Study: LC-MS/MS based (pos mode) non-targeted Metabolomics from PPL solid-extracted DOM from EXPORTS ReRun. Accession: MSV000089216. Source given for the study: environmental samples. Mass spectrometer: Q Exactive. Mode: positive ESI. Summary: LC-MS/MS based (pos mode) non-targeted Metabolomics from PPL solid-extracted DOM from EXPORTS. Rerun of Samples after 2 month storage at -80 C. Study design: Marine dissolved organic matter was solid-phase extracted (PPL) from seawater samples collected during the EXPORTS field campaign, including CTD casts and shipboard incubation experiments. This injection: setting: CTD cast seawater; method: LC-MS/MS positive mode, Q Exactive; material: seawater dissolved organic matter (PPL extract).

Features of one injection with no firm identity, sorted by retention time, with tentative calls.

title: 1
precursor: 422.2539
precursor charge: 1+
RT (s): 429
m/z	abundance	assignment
74.0971	1.00	C4H12N+
57.0705	0.10	C4H9+
-> Tentative composition C23H36NO6+. A better scan would help confirm this.

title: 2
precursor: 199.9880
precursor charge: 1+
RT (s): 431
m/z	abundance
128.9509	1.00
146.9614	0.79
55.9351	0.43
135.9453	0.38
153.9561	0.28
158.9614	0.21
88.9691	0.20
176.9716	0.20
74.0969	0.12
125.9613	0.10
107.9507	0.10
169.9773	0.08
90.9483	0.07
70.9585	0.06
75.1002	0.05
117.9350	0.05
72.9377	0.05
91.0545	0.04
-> Likely inorganic or metal-containing ion.

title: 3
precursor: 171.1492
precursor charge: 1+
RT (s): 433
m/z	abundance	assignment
89.0715	1.00	C3H9N2O+
171.1492	0.95	precursor
72.0450	0.87	C3H6NO+
83.0861	0.27	C6H11+
156.0935	0.16
143.0850	0.10
55.0550	0.10	C4H7+
147.9455	0.10
148.9772	0.07
129.9344	0.07
88.9082	0.04
69.0706	0.04
128.0621	0.03
-> [M+H]+ of C9H18N2O; best candidate, uncertain: 3-Cyclohexyl-1,1-dimethylurea, CN(C)C(=O)NC1CCCCC1.
Structure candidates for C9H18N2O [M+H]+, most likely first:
- 3-Cyclohexyl-1,1-dimethylurea, CN(C)C(=O)NC1CCCCC1, p=0.55
- other, p=0.45

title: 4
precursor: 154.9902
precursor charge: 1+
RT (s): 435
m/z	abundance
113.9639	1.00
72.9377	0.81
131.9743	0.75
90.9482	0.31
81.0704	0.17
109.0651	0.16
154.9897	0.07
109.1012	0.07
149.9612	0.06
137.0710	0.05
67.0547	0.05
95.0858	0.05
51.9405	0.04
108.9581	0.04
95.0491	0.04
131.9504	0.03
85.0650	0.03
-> Likely inorganic or metal-containing ion.

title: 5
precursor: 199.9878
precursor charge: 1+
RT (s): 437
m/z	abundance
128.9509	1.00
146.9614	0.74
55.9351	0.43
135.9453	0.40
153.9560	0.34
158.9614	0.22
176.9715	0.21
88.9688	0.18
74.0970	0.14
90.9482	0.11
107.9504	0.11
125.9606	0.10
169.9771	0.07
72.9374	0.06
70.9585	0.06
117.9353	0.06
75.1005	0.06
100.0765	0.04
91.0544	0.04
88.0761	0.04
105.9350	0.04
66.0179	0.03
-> Likely inorganic or metal-containing ion.

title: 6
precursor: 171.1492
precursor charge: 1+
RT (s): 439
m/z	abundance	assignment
89.0714	1.00	C3H9N2O+
171.1491	0.92	precursor
72.0450	0.79	C3H6NO+
83.0861	0.23	C6H11+
156.0938	0.15
55.0549	0.10	C4H7+
147.9450	0.07
143.0858	0.07
88.9082	0.06
148.9772	0.06
129.9347	0.04
128.0620	0.04
-> [M+H]+ of C9H18N2O; best candidate, uncertain: 3-Cyclohexyl-1,1-dimethylurea, CN(C)C(=O)NC1CCCCC1.
Structure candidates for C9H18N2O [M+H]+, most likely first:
- 3-Cyclohexyl-1,1-dimethylurea, CN(C)C(=O)NC1CCCCC1, p=0.55
- other, p=0.45

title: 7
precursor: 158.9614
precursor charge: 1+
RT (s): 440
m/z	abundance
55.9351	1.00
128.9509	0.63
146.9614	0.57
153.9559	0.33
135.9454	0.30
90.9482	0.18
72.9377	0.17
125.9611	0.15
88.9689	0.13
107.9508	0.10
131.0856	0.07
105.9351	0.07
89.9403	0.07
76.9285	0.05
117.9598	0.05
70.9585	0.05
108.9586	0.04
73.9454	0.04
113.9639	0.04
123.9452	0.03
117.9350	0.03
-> Likely inorganic or metal-containing ion.

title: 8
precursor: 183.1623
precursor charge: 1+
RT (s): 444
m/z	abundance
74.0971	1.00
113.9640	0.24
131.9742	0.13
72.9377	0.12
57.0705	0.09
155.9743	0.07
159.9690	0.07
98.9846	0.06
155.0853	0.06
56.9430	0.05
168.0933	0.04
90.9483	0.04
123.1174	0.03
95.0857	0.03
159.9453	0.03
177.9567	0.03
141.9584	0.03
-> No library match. No confident formula. Low-mass fragments fit 74.0971 C4H12N+.

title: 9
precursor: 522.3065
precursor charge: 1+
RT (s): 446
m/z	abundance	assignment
74.0970	1.00	C4H12N+
218.2382	0.12
57.0706	0.10	C4H9+
-> Tentative composition C28H44NO8+.

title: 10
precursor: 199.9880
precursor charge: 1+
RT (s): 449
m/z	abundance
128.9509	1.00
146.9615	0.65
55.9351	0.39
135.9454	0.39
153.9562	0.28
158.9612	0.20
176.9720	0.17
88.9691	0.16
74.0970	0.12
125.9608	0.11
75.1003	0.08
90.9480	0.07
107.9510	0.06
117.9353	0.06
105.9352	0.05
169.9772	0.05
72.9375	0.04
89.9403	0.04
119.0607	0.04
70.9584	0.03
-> Likely inorganic or metal-containing ion.

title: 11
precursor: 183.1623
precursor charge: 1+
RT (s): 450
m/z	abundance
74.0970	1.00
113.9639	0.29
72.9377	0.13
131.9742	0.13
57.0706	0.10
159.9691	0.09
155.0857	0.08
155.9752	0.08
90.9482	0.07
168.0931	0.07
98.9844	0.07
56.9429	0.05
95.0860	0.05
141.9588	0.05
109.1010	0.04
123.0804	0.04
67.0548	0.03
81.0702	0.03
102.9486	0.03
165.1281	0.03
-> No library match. No confident formula. Low-mass fragments fit 74.0970 C4H12N+.

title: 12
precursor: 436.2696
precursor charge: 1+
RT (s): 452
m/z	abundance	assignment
74.0971	1.00	C4H12N+
57.0707	0.12	C4H9+
218.2227	0.10
218.1967	0.04
-> Tentative composition C24H38NO6+. A better scan would help confirm this.

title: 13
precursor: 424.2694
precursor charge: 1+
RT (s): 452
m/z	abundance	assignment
74.0970	1.00	C4H12N+
101.0604	0.12	C5H9O2+
57.0704	0.09	C4H9+
303.3259	0.04
-> Tentative composition C23H38NO6+.

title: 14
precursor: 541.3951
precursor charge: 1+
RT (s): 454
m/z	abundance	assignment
59.0499	1.00	C3H7O+
74.0970	0.17
117.0913	0.13	C6H13O2+
57.0342	0.08	C3H5O+
75.1004	0.04
-> Likely PPG (9), CC(O)COC(C)COC(C)COC(C)COC(C)COC(C)COC(C)COC(C)COC(C)CO (C27H56O10, [M+H]+). Likely class: Organooxygen compounds.
Structure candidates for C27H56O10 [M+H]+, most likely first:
- PPG (9), CC(O)COC(C)COC(C)COC(C)COC(C)COC(C)COC(C)COC(C)COC(C)CO, p=0.72
- other, p=0.28

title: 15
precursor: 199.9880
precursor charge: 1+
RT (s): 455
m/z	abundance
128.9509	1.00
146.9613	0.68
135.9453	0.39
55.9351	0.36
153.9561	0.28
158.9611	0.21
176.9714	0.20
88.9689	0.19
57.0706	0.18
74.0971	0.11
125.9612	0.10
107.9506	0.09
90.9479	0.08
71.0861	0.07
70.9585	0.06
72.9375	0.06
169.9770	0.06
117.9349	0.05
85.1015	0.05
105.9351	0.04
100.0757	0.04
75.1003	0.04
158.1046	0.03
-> Likely inorganic or metal-containing ion.

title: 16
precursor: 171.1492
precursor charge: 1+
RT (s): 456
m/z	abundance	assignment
89.0714	1.00	C3H9N2O+
72.0450	0.86	C3H6NO+
171.1491	0.85	precursor
83.0861	0.26	C6H11+
55.0549	0.12	C4H7+
156.0935	0.11
147.9450	0.09
143.0854	0.07
148.9767	0.06
69.0705	0.05	C5H9+
88.9084	0.04
129.9342	0.04
-> C9H19N2O+; most likely C9H18N2O as [M+H]+. No structure assigned.
Structure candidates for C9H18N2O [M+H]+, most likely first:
- 3-Cyclohexyl-1,1-dimethylurea, CN(C)C(=O)NC1CCCCC1, p=0.14
- other, p=0.86
